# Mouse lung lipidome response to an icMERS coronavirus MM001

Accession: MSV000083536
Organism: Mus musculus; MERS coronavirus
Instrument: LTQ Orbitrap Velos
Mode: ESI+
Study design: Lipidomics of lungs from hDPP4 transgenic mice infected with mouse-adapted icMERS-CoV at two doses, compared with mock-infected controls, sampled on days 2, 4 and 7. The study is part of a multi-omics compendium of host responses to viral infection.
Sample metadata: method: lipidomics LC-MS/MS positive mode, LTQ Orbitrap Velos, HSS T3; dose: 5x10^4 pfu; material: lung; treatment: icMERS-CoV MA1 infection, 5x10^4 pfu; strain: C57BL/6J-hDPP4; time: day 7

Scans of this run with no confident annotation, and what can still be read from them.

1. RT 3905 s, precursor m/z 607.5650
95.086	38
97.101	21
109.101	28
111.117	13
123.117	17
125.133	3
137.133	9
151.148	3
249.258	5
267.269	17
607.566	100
Composition C39H75O4+; not identified further. Class: Glycerolipids. (p = 1.00).
Peak formulas, by exact mass: m/z 607.566 C39H75O4+ precursor; m/z 267.269 C18H35O+; m/z 249.258 C18H33+; m/z 151.148 C11H19+; m/z 137.133 C10H17+; m/z 125.133 C9H17+; m/z 123.117 C9H15+; m/z 111.117 C8H15+; m/z 109.101 C8H13+; m/z 97.101 C7H13+; m/z 95.086 C7H11+

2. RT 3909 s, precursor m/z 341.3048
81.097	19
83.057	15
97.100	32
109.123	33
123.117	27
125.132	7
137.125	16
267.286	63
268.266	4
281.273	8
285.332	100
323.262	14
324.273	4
Ion formula probably C21H41O3+.

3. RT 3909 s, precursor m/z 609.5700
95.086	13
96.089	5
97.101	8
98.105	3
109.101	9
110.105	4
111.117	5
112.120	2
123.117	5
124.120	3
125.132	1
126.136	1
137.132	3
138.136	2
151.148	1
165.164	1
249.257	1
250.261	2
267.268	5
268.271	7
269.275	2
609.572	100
Low-mass fragments fit 165.164 C12H21+, 151.148 C11H19+, 137.132 C10H17+, 125.132 C9H17+, 123.117 C9H15+, 111.117 C8H15+, 109.101 C8H13+, 97.101 C7H13+, 95.086 C7H11+.

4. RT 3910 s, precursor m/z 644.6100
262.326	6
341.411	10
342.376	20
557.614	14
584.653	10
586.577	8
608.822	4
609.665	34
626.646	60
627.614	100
Ion formula probably C39H80NO5+. What was isolated is the M+2 isotope of that ion.

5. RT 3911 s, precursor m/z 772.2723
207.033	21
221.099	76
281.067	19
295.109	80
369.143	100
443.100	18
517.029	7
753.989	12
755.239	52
Likely siloxane background ion. This scan alone may not settle the call. (p = 0.93)

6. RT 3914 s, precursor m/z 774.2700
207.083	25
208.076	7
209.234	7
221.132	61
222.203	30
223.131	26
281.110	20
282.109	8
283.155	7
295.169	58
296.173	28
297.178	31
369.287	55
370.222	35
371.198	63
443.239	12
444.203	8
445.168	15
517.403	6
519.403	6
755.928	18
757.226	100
Likely siloxane background ion. This scan alone may not settle the call. (p = 0.93)

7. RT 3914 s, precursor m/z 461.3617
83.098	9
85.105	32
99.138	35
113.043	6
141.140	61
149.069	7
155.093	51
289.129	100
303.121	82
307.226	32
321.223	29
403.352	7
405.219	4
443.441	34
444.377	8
Composition C29H49O4+; not identified further. This scan alone may not settle the call. Much of the strong signal is not assigned to this ion.

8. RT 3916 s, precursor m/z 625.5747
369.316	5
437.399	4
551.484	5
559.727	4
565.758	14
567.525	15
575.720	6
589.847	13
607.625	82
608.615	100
Ion formula probably C39H77O5+.

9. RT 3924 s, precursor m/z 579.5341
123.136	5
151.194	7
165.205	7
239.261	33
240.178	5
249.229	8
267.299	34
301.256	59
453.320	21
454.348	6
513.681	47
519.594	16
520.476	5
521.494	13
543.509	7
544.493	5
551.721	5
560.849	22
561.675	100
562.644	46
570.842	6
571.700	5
Composition C37H71O4+; not identified further. This scan alone may not settle the call.

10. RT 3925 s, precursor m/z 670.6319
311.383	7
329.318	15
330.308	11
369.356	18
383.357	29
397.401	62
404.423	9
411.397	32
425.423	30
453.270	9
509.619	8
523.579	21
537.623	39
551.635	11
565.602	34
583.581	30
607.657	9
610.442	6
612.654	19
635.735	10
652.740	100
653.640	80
Ion formula probably C41H84NO5+.

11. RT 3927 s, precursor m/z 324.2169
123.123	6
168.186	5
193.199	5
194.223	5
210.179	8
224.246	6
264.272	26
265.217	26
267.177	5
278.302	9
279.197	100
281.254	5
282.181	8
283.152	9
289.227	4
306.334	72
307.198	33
Ion formula probably C18H30NO4+.

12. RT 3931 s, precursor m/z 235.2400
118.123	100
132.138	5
Possibly a dimer of the ion at 118.123. Low-mass fragments fit 118.123 C6H16NO+.

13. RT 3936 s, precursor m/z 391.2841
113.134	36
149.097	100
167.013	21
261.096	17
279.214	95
Ion formula probably C24H39O4+. Much of the strong signal is not assigned to this ion.

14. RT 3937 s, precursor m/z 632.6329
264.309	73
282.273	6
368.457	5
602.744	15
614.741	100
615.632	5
Composition C42H82NO2+; not identified further. This scan alone may not settle the call. Much of the strong signal is not assigned to this ion.

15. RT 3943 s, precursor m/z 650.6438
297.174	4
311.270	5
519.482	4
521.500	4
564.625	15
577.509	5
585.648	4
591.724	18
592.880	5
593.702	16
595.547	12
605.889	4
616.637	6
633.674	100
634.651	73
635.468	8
Ion formula probably C42H84NO3+. Much of the strong signal is not assigned to this ion.

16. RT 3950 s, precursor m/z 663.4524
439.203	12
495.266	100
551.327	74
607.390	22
[M+H]+ of C42H63O4P, probably Tris(2,4-di-tert-butylphenyl)phosphate, CC(C)(C)c1ccc(OP(=O)(Oc2ccc(C(C)(C)C)cc2C(C)(C)C)Oc2ccc(C(C)(C)C)cc2C(C)(C)C)c(C(C)(C)C)c1. Class: Organic phosphoric acids and derivatives. (p = 0.80).
Peak formulas, by exact mass: m/z 607.390 C38H56O4P+ (C4H8 lost); m/z 551.327 C34H48O4P+; m/z 495.266 C30H40O4P+; m/z 439.203 C26H32O4P+
Structure candidates for C42H63O4P [M+H]+, most likely first: Tris(2,4-di-tert-butylphenyl)phosphate, CC(C)(C)c1ccc(OP(=O)(Oc2ccc(C(C)(C)C)cc2C(C)(C)C)Oc2ccc(C(C)(C)C)cc2C(C)(C)C)c(C(C)(C)C)c1, p=0.80; tris(3,5-ditert-butylphenyl) phosphate, CC(C)(C)c1cc(OP(=O)(Oc2cc(C(C)(C)C)cc(C(C)(C)C)c2)Oc2cc(C(C)(C)C)cc(C(C)(C)C)c2)cc(C(C)(C)C)c1, p=0.04; something else, p=0.16

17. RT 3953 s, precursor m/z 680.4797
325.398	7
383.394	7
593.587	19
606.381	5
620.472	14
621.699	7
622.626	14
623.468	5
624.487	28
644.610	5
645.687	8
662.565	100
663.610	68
Ion formula probably C42H67NO4P+. This ion alone may not settle the call.

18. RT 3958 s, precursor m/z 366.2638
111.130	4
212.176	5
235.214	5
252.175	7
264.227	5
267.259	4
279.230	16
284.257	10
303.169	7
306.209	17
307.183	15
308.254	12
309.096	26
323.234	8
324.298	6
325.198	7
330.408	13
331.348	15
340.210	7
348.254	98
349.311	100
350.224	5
Ion formula probably C21H36NO4+.

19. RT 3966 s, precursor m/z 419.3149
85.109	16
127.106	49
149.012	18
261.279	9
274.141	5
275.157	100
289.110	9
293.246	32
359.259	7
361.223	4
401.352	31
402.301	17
Ion formula probably C26H43O4+. This scan alone may not settle the call. Much of the strong signal is not assigned to this ion.

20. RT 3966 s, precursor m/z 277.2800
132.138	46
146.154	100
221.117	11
Unassigned.

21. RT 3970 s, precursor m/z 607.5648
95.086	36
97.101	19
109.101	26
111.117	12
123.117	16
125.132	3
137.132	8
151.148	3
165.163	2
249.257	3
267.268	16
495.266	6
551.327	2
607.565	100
Composition C39H75O4+; not identified further. Class: Glycerolipids. (p = 1.00).
Peak formulas, by exact mass: m/z 607.565 C39H75O4+ precursor; m/z 267.268 C18H35O+; m/z 249.257 C18H33+; m/z 165.163 C12H21+; m/z 151.148 C11H19+; m/z 137.132 C10H17+; m/z 125.132 C9H17+; m/z 123.117 C9H15+; m/z 111.117 C8H15+; m/z 109.101 C8H13+; m/z 97.101 C7H13+; m/z 95.086 C7H11+

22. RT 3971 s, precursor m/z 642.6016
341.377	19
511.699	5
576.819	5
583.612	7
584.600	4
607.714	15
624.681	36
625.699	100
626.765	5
Ion formula probably C39H80NO5+.
